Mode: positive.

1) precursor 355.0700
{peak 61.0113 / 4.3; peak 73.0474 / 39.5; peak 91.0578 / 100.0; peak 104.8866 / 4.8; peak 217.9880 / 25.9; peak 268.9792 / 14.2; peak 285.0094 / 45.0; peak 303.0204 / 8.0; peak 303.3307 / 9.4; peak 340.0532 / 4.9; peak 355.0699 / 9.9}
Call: Reads as siloxane background ion. Confidence 0.95. RT = 0.3 min

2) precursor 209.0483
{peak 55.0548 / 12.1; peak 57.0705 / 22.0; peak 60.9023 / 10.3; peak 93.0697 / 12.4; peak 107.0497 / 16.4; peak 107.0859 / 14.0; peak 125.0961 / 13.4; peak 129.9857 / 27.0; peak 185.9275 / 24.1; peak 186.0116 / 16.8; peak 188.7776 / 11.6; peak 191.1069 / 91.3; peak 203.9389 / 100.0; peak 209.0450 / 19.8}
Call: Reads as metal adduct ion. This scan alone may not settle the call. Confidence 0.95. RT = 0.3 min

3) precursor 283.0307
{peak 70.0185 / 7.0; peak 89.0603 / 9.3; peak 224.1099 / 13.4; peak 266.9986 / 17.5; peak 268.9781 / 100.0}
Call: Reads as inorganic or metal-containing ion. This scan alone may not settle the call. Confidence 0.78. RT = 0.3 min

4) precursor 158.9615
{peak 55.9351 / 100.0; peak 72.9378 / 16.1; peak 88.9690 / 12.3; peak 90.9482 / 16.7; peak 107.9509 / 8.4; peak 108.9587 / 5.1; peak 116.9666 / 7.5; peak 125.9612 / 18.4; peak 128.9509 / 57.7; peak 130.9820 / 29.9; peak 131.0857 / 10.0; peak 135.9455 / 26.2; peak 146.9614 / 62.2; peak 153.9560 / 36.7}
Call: Reads as inorganic or metal-containing ion. Confidence 0.80. RT = 0.3 min

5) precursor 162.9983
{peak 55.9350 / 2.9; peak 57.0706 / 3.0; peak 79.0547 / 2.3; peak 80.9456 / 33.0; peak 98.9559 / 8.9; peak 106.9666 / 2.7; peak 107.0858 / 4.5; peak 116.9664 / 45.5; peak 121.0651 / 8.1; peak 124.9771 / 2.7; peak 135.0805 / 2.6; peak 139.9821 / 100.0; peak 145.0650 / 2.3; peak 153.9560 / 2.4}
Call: Reads as inorganic or metal-containing ion. Confidence 0.80. RT = 0.3 min

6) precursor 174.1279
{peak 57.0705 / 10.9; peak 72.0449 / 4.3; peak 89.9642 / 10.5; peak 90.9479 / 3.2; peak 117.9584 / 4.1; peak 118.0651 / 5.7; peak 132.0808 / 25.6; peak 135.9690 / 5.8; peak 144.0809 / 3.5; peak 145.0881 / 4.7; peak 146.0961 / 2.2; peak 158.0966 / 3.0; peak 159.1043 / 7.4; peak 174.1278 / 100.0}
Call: Tentatively 2,2,4-Trimethyl-1,2-dihydroquinoline, CC1=CC(C)(C)Nc2ccccc21 (C12H15N, [M+H]+). Confidence 0.65. RT = 0.4 min.
Peaks:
- 57.0705 C4H9+
- 118.0651 C8H8N+ (C4H8 lost)
- 132.0808 C9H10N+ (C3H6 lost)
- 144.0809 C10H10N+ (C2H6 lost)
- 145.0881 C10H11N+•
- 146.0961 C10H12N+ (C2H4 lost)
- 158.0966 C11H12N+ (CH4 lost)
- 159.1043 C11H13N+•
- 174.1278 C12H16N+ precursor
Possible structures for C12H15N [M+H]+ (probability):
- 2,2,4-Trimethyl-1,2-dihydroquinoline, CC1=CC(C)(C)Nc2ccccc21: 0.65
- 3-tert-butyl-1H-indole, CC(C)(C)c1c[nH]c2ccccc12: 0.06
- 2-tert-butyl-3H-indole, CC(C)(C)C1=Nc2ccccc2C1: 0.04
- none of these: 0.25

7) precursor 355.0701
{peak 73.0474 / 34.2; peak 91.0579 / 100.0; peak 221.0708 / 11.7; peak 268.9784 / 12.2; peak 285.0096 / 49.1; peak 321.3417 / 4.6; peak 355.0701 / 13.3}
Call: Reads as siloxane background ion. Confidence 0.95. RT = 0.4 min

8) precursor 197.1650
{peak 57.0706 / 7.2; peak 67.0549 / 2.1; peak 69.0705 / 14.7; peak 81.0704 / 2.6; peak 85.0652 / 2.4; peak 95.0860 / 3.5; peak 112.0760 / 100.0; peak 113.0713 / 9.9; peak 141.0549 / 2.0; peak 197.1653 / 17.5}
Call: Ion C11H21N2O+, likely [M+H]+ of C11H20N2O; structure open. Confidence 0.70. RT = 0.4 min.
Peaks:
- 57.0706 C4H9+
- 69.0705 C5H9+
- 112.0760 C6H10NO+ (C5H11N lost)
- 113.0713 C5H9N2O+ (C6H12 lost)
- 197.1653 C11H21N2O+ precursor
Possible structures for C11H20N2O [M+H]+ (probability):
- di(piperidin-1-yl)methanone, O=C(N1CCCCC1)N1CCCCC1: 0.21
- none of these: 0.79

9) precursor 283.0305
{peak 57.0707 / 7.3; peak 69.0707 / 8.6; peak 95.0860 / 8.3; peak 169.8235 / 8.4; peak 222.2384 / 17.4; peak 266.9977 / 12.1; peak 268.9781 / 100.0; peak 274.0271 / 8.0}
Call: Reads as inorganic or metal-containing ion. This scan alone may not settle the call. Confidence 0.78. RT = 0.4 min

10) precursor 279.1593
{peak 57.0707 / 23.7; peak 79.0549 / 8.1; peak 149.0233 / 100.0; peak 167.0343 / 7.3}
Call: [M+H]+ of C16H22O4; a weak lead is Dibutyl phthalate, CCCCOC(=O)c1ccccc1C(=O)OCCCC or something close to it. Class: Benzene and substituted derivatives. Confidence 0.52. RT = 0.5 min.
Peaks:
- 57.0707 C4H9+
- 79.0549 C6H7+
- 149.0233 C8H5O3+
- 167.0343 C8H7O4+
Possible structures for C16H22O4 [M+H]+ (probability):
- Dibutyl phthalate, CCCCOC(=O)c1ccccc1C(=O)OCCCC: 0.52
- Diisobutyl phthalate, CC(C)COC(=O)c1ccccc1C(=O)OCC(C)C: 0.15
- none of these: 0.33

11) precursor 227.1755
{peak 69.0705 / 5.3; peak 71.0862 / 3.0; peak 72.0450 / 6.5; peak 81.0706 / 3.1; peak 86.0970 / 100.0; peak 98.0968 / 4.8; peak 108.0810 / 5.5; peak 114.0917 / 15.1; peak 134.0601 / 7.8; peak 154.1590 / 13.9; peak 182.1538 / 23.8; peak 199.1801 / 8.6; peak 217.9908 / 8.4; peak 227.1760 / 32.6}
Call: [M+H]+ of C12H22N2O2; a weak lead is Cyclo(L-leucyl-leucyl), CC(C)CC1NC(=O)C(CC(C)C)NC1=O or something close to it. Class: Carboxylic acids and derivatives. Confidence 0.52. RT = 0.5 min.
Peaks:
- 69.0705 C5H9+
- 72.0450 C3H6NO+
- 86.0970 C5H12N+
- 98.0968 C6H12N+
- 108.0810 C7H10N+
- 114.0917 C6H12NO+
- 154.1590 C10H20N+ (C2H3NO2 lost)
- 182.1538 C11H20NO+ (CH3NO lost)
- 199.1801 C11H23N2O+ (CO lost)
- 227.1760 C12H23N2O2+ precursor
Possible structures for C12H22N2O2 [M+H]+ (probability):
- Cyclo(L-leucyl-leucyl), CC(C)CC1NC(=O)C(CC(C)C)NC1=O: 0.37
- Cyclo-(Leu-Ile), CCC(C)C1N=C(O)C(CC(C)C)N=C1O: 0.04
- none of these: 0.59

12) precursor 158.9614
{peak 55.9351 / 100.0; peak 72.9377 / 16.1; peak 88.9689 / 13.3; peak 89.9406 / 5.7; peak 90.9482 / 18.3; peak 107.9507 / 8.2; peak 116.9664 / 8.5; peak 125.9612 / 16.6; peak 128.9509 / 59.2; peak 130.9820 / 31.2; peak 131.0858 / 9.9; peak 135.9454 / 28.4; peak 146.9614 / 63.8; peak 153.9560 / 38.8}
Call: Reads as inorganic or metal-containing ion. Confidence 0.80. RT = 0.5 min

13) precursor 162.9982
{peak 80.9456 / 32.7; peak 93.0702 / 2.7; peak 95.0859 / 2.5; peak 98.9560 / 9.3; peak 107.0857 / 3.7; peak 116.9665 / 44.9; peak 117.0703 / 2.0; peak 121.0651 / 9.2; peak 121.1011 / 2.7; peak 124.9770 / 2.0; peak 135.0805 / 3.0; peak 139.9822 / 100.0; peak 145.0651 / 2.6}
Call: Reads as inorganic or metal-containing ion. Confidence 0.80. RT = 0.5 min

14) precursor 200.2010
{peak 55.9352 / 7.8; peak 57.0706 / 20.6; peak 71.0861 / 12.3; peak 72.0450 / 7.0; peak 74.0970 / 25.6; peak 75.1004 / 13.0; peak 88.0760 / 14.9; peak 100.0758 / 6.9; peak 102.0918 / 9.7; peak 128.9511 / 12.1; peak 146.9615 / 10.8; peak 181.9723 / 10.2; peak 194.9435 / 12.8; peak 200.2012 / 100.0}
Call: Ion C12H26NO+, likely [M+H]+ of C12H25NO; structure open. Confidence 0.88. RT = 0.5 min.
Peaks:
- 57.0706 C4H9+
- 71.0861 C5H11+
- 72.0450 C3H6NO+
- 74.0970 C4H12N+
- 88.0760 C4H10NO+
- 100.0758 C5H10NO+
- 102.0918 C5H12NO+ (C7H14 lost)
- 200.2012 C12H26NO+ precursor

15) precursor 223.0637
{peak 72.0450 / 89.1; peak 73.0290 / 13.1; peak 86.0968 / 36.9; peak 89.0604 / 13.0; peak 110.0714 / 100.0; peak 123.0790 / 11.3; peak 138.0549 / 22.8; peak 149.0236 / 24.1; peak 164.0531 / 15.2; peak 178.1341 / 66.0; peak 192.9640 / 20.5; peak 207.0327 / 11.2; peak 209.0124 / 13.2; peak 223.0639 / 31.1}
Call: Fragments with one fitting formula: 110.0714 C5H8N3+, 89.0604 C4H9O2+, 73.0290 C3H5O2+. RT = 0.8 min

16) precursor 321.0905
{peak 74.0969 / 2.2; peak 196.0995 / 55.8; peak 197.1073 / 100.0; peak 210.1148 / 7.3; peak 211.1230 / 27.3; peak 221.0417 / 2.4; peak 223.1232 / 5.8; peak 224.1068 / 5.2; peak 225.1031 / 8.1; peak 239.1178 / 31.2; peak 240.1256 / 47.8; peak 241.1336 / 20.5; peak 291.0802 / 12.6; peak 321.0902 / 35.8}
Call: Losses from the precursor: CH2O to 291.0802, SO3 to 241.1336. RT = 0.8 min

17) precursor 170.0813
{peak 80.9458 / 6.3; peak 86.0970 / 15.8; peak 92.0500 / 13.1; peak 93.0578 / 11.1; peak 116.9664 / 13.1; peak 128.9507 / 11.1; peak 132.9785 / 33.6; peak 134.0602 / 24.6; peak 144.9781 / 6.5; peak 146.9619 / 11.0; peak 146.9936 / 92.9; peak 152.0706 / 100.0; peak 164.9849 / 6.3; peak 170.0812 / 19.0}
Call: Ion C8H12NO3+, likely [M+H]+ of C8H11NO3; structure open. Confidence 0.90. RT = 0.8 min.
Peaks:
- 86.0970 C5H12N+ (C3O3 lost)
- 92.0500 C6H6N+ (C2H6O3 lost)
- 93.0578 C6H7N+•
- 134.0602 C8H8NO+ (2 H2O lost)
- 152.0706 C8H10NO2+ (H2O lost)
- 170.0812 C8H12NO3+ precursor
Possible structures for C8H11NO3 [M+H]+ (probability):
- pyridoxine, Cc1ncc(CO)c(CO)c1O: 0.24
- 2,5-bis(hydroxymethyl)-4-methylpyridin-3-ol, Cc1c(CO)cnc(CO)c1O: 0.04
- none of these: 0.72

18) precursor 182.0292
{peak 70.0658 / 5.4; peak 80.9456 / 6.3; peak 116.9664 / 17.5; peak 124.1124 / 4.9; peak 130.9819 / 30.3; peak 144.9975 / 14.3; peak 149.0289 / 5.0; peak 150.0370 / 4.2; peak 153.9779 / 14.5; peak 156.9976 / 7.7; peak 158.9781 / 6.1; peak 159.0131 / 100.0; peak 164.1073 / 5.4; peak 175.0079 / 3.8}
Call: No confident match or formula. RT = 0.9 min

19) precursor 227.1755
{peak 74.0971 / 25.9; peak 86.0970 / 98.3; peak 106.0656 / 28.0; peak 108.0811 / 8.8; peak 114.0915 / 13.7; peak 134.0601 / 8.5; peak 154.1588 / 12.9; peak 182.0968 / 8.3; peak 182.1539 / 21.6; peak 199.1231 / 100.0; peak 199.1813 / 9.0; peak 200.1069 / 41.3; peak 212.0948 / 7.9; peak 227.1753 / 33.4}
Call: The ion is C12H23N2O2+. Class: Carboxylic acids and derivatives. Confidence 0.99. RT = 0.9 min.
Peaks:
- 74.0971 C4H12N+
- 86.0970 C5H12N+
- 106.0656 C7H8N+
- 108.0811 C7H10N+
- 114.0915 C6H12NO+
- 154.1588 C10H20N+ (C2H3NO2 lost)
- 182.1539 C11H20NO+ (CH3NO lost)
- 199.1813 C11H23N2O+ (CO lost)
- 227.1753 C12H23N2O2+ precursor

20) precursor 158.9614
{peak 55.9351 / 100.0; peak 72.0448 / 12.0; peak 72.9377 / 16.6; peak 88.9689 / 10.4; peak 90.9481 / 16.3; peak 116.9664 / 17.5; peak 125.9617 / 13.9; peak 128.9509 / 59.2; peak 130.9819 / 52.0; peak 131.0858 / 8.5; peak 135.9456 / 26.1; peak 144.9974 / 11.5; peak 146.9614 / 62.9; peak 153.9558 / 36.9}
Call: Reads as inorganic or metal-containing ion. Confidence 0.80. RT = 0.9 min

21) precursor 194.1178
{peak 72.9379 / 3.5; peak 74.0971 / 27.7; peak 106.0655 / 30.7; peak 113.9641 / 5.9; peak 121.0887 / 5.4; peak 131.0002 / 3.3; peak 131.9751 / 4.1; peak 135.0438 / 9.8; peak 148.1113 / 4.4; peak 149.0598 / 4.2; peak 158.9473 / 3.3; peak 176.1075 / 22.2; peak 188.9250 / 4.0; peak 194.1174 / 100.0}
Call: Ion C11H16NO2+, likely [M+H]+ of C11H15NO2; structure open. Confidence 0.89. RT = 0.9 min.
Peaks:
- 74.0971 C4H12N+
- 106.0655 C7H8N+ (C4H8O2 lost)
- 121.0887 C8H11N+•
- 135.0438 C8H7O2+ (C3H9N lost)
- 149.0598 C9H9O2+ (C2H7N lost)
- 176.1075 C11H14NO+ (H2O lost)
- 194.1174 C11H16NO2+ precursor

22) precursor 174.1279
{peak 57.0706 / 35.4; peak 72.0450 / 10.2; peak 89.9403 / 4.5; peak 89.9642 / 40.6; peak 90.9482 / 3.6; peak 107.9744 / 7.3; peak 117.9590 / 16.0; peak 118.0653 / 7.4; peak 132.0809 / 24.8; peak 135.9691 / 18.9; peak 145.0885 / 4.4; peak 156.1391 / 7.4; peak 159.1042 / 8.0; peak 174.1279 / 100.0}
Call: The ion is C12H16N+. RT = 0.9 min

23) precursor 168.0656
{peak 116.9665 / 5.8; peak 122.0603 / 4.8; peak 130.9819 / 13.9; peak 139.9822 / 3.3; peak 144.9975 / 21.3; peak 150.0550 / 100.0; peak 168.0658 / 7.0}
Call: Ion C8H10NO3+, likely [M+H]+ of C8H9NO3; structure open. Confidence 0.88. RT = 1.0 min.
Peaks:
- 122.0603 C7H8NO+ (CH2O2 lost)
- 150.0550 C8H8NO2+ (H2O lost)
- 168.0658 C8H10NO3+ precursor

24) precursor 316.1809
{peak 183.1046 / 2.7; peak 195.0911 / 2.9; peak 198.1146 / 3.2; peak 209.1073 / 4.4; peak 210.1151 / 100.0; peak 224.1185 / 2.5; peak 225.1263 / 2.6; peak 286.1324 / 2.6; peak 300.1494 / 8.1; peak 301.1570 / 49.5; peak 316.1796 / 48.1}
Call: Ion C21H22N3+, likely [M+H]+ of C21H21N3; structure open. Confidence 0.74. RT = 1.0 min.
Peaks:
- 209.1073 C14H13N2+
- 210.1151 C14H14N2+•
- 300.1494 C20H18N3+ (CH4 lost)
- 316.1796 C21H22N3+ precursor
Possible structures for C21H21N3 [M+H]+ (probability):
- CC1=CC(=C(c2ccc(N)cc2)c2ccc(N)c(C)c2)C=CC1=N: 0.29
- none of these: 0.71

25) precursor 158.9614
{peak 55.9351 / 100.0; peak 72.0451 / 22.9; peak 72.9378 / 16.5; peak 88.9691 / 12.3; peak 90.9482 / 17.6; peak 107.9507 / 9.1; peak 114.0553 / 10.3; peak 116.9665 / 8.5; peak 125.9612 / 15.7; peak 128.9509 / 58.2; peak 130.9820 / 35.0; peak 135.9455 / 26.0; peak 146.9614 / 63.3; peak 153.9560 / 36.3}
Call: Reads as inorganic or metal-containing ion. Confidence 0.80. RT = 1.0 min

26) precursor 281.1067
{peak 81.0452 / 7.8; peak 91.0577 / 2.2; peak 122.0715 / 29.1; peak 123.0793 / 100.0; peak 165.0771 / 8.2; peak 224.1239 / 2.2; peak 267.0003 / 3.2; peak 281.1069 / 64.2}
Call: Tentatively Cc1ncc(Cn2c(C)c(CCO)sc2=O)c(N)n1 (C12H16N4O2S, [M+H]+). Confidence 0.66. RT = 1.0 min.
Peaks:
- 81.0452 C4H5N2+
- 122.0715 C6H8N3+
- 123.0793 C6H9N3+•
- 165.0771 C7H9N4O+
- 281.1069 C12H17N4O2S+ precursor
Possible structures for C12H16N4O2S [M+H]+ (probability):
- Cc1ncc(Cn2c(C)c(CCO)sc2=O)c(N)n1: 0.66
- none of these: 0.34

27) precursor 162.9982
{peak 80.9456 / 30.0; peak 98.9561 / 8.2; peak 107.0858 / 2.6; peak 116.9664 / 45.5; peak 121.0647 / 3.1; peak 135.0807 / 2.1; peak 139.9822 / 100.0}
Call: Reads as inorganic or metal-containing ion. Confidence 0.80. RT = 1.1 min

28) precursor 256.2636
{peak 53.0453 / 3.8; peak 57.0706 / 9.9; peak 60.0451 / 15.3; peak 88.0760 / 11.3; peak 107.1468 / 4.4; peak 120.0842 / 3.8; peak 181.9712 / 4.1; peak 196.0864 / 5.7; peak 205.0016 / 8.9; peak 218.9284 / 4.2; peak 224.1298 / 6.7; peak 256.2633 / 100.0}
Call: Ion C16H34NO+, likely [M+H]+ of C16H33NO; structure open. RT = 1.1 min

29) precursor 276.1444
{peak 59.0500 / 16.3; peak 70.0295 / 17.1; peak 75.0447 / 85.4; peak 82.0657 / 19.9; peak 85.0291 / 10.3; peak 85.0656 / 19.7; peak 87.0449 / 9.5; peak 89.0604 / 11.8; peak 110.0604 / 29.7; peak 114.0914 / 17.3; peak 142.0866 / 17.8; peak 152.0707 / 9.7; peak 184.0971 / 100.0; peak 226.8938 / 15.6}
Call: Ion C12H22NO6+, likely [M+H]+ of C12H21NO6; structure open. Confidence 0.87. RT = 1.1 min.
Peaks:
- 59.0500 C3H7O+
- 70.0295 C3H4NO+
- 75.0447 C3H7O2+
- 82.0657 C5H8N+
- 85.0291 C4H5O2+
- 85.0656 C5H9O+
- 87.0449 C4H7O2+
- 89.0604 C4H9O2+
- 110.0604 C6H8NO+
- 114.0914 C6H12NO+
- 142.0866 C7H12NO2+
- 184.0971 C9H14NO3+ (C3H8O3 lost)

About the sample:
Mass spectrometer: Q Exactive HF
Preparation in this study: Culture supernatant extracted by solid phase extraction (PPL); untargeted LC-MS/MS on Q Exactive HF.
This injection: material: culture supernatant; extract: solid phase extraction (PPL)
Title: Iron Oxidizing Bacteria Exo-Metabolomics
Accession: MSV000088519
